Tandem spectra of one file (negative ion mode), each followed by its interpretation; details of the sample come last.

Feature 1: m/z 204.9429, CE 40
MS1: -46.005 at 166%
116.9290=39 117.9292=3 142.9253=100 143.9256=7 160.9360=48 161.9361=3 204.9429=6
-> Reads as inorganic or metal-containing ion. Retention time: 602 s.

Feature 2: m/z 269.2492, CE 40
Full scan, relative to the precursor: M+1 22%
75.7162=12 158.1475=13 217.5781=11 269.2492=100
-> Tentative composition C17H33O2-. A better scan would help confirm this. Retention time: 590 s.

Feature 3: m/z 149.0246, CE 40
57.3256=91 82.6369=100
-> Tentative composition C8H5O3-. A better scan would help confirm this. Much of the strong signal is not assigned to this ion. The spectrum may be mixed. Retention time: 599 s.

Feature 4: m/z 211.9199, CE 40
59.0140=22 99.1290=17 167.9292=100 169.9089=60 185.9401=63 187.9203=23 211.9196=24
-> Reads as inorganic or metal-containing ion. Retention time: 591 s.

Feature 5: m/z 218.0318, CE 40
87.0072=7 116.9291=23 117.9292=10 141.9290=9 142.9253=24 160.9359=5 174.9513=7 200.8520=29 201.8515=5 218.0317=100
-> Reads as inorganic or metal-containing ion. Retention time: 575 s.

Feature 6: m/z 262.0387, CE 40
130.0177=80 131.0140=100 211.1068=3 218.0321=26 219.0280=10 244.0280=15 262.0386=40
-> Reads as metal adduct ion. Retention time: 580 s.

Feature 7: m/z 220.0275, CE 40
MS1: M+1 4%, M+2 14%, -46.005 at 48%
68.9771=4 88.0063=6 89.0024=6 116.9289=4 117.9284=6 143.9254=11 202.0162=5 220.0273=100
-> Reads as inorganic or metal-containing ion. A better scan would help confirm this. Retention time: 586 s.

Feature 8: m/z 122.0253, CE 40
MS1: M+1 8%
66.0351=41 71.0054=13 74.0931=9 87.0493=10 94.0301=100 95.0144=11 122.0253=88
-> Neutral losses: HCN to 95.0144, CO to 94.0301. Candidate ion formulas, none certain: C6H4NO2-, score 0.77. If right, neutral C6H5NO2, [M-H]-. Assuming C6H4NO2-: main product ions: 95.0144 C5H3O2-, 94.0301 C5H4NO-, 66.0351 C4H4N-. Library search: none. Retention time: 593 s.

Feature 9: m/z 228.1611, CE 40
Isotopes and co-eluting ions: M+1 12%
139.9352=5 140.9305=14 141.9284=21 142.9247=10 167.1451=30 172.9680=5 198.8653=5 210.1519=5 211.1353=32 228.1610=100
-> Ion C12H22NO3-, likely [M-H]- of C12H23NO3; structure open. Retention time: 603 s.

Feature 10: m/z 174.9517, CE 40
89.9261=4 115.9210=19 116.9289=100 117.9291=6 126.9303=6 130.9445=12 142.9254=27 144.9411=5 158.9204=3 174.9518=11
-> Reads as inorganic or metal-containing ion. Retention time: 576 s.

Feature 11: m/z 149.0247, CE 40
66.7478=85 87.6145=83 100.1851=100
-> Tentative composition C8H5O3-. A better scan would help confirm this. Much of the strong signal is not assigned to this ion. The spectrum may be mixed. Retention time: 578 s.

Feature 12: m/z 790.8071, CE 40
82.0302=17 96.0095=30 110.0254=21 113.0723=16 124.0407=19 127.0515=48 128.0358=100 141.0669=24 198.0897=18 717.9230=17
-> Formula: undetermined. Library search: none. The spectrum may be mixed. Retention time: 576 s.

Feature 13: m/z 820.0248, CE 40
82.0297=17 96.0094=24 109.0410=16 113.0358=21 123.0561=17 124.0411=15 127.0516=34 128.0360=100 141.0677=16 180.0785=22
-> Formula: undetermined. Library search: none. The spectrum may be mixed. Retention time: 581 s.

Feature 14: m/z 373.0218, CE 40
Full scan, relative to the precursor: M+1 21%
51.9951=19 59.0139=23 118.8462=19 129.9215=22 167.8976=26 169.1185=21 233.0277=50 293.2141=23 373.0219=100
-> Tentative composition C18H13O5S2-. A better scan would help confirm this. Retention time: 604 s.

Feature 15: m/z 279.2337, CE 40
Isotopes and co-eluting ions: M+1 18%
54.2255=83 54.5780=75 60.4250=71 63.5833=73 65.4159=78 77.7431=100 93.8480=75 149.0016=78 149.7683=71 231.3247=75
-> Ion formula C18H31O2-; adduct and structure open. A better scan would help confirm this. Much of the strong signal is not assigned to this ion. Retention time: 599 s.

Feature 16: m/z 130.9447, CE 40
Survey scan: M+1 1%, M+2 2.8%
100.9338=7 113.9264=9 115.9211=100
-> Reads as inorganic or metal-containing ion. Retention time: 585 s.

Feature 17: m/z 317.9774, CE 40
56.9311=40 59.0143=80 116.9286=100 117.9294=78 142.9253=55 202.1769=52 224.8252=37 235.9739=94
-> Reads as inorganic or metal-containing ion. Retention time: 590 s.

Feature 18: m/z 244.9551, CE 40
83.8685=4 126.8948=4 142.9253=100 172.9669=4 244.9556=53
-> Reads as inorganic or metal-containing ion. Retention time: 573 s.

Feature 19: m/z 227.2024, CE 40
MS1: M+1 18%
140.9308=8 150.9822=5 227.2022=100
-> Tentative composition C14H27O2-. A better scan would help confirm this. Retention time: 587 s.

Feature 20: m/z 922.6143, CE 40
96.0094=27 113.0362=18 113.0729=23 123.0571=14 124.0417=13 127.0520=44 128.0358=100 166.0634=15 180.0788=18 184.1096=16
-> Formula: undetermined. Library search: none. The spectrum may be mixed. Retention time: 577 s.

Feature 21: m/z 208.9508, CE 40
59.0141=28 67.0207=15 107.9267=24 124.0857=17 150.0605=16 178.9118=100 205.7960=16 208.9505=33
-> Reads as inorganic or metal-containing ion. A better scan would help confirm this. The spectrum may be mixed. Retention time: 605 s.

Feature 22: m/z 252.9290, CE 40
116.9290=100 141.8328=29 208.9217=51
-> Reads as inorganic or metal-containing ion. A better scan would help confirm this. The spectrum may be mixed. Retention time: 574 s.

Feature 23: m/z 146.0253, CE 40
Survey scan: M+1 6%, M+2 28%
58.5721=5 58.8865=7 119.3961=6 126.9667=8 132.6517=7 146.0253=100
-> Tentative composition C8H4NO2-. A better scan would help confirm this. Retention time: 600 s.

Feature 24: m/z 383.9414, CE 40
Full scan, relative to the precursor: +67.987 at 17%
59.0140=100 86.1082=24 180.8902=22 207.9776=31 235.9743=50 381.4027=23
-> Reads as inorganic or metal-containing ion. A better scan would help confirm this. Retention time: 572 s.

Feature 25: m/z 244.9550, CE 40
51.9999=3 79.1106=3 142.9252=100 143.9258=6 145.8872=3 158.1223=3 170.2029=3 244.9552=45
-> Reads as inorganic or metal-containing ion. Retention time: 593 s.

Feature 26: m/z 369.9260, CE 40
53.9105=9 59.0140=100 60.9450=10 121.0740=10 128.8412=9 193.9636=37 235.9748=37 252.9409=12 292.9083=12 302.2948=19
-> Reads as inorganic or metal-containing ion. Retention time: 578 s.

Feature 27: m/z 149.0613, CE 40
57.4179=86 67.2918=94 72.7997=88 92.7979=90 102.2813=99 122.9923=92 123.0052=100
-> Tentative composition C9H9O2-. A better scan would help confirm this. Much of the strong signal is not assigned to this ion. The spectrum may be mixed. Retention time: 587 s.

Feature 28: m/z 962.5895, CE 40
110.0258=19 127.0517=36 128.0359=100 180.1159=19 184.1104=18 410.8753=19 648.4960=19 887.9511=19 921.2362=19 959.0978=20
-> Formula: undetermined. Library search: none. The spectrum may be mixed. Retention time: 580 s.

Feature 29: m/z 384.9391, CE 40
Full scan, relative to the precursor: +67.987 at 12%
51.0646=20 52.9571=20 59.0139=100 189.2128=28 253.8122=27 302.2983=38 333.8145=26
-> Reads as inorganic or metal-containing ion. A better scan would help confirm this. Retention time: 603 s.

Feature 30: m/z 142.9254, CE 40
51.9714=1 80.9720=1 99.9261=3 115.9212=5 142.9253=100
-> Tentative composition C3BrN2-. Retention time: 605 s.

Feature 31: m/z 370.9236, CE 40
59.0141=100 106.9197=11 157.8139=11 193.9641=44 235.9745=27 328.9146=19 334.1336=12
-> Reads as inorganic or metal-containing ion. Retention time: 588 s.

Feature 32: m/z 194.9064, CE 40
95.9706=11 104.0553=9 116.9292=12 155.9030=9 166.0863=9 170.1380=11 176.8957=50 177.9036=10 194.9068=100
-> Reads as inorganic or metal-containing ion. Retention time: 586 s.

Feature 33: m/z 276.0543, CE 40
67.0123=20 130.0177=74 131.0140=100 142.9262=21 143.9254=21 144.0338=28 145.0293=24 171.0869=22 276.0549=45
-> Candidate ion formulas, none certain: C13H11ClN3O2-, score 0.11. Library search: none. Retention time: 600 s.

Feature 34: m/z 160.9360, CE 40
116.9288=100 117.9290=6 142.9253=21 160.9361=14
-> Reads as inorganic or metal-containing ion. Retention time: 603 s.

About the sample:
Sample origin: Mus musculus
Mass spectrometer: Thermo Q Exactive HF hybrid Orbitrap
Study design: Metabolomics of the anterior cingulate cortex of two autism mouse models (Shank3b knockout and FMR1 knockout) compared with their wild-type controls. The design has four mice per genotype plus pooled QC runs.
Preparation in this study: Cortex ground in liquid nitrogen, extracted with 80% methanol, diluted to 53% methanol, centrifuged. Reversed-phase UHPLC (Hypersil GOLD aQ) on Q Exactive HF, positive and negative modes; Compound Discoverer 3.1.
This injection: genotype: Shank3b knockout; material: anterior cingulate cortex; chromatography: Reversed phase; Thermo Hypersil GOLD aQ (100 x 2.1mm,1.9um); treatment: KO
Title: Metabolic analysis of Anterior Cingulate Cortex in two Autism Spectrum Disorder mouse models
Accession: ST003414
